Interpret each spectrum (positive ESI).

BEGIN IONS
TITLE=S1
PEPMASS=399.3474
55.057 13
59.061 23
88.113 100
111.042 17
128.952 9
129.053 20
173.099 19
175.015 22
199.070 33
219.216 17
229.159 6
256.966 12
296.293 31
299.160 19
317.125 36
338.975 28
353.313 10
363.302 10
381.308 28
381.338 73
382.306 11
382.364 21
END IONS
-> Small ions: 88.113 C5H14N+, 59.061 C2H7N2+. RT = 237 s

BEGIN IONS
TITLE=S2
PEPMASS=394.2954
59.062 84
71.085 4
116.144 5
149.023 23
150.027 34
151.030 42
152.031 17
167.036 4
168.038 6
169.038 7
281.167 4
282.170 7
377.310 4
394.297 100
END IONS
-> Small ions: 116.144 C7H18N+, 71.085 C5H11+. RT = 229 s

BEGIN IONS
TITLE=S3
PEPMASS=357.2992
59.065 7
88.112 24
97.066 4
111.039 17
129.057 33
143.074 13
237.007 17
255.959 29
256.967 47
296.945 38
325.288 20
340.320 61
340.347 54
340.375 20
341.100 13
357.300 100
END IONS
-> Small ions: 97.066 C6H9O+, 88.112 C5H14N+. RT = 249 s

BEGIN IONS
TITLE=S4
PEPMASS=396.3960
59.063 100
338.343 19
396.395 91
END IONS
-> Ion formula probably C24H50N3O+. This ion alone may not settle the call. RT = 269 s

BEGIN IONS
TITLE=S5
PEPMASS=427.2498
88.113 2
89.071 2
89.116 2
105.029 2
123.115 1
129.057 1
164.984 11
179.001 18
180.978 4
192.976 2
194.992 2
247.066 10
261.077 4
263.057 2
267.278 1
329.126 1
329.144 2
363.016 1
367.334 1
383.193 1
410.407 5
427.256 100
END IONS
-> Small ions: 89.071 C3H9N2O+, 88.113 C5H14N+. RT = 272 s

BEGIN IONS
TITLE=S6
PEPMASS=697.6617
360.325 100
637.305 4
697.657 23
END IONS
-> Ion formula probably C44H86N2NaO2+. RT = 274 s

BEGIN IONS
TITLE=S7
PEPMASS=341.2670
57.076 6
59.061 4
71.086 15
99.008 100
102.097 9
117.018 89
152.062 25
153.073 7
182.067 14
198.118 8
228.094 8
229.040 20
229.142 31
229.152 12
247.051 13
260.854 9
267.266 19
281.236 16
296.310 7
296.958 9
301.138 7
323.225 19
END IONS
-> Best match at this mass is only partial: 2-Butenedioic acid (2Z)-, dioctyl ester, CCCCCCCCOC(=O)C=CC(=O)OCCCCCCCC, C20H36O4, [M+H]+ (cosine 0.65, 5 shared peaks). Candidate ion formulas, none certain: C20H37O4+, score 0.21. Mass differences fit C2H2O3 to 267.266. Small ions: 99.008 C4H3O3+, 71.086 C5H11+. RT = 208 s

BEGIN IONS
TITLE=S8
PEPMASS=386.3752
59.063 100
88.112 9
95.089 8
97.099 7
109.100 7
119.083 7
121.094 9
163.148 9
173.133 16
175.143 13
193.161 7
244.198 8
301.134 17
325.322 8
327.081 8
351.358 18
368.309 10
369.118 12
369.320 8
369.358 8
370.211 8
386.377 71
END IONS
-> Small ions: 173.133 C13H17+, 163.148 C12H19+, 88.112 C5H14N+. RT = 196 s

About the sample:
Source given for the study: Homo sapiens
Method: reversed-phase LC-MS QTOF positive mode
Neuropathy: Neuropathy
Clinical group: Pre-diabetic
Dataset: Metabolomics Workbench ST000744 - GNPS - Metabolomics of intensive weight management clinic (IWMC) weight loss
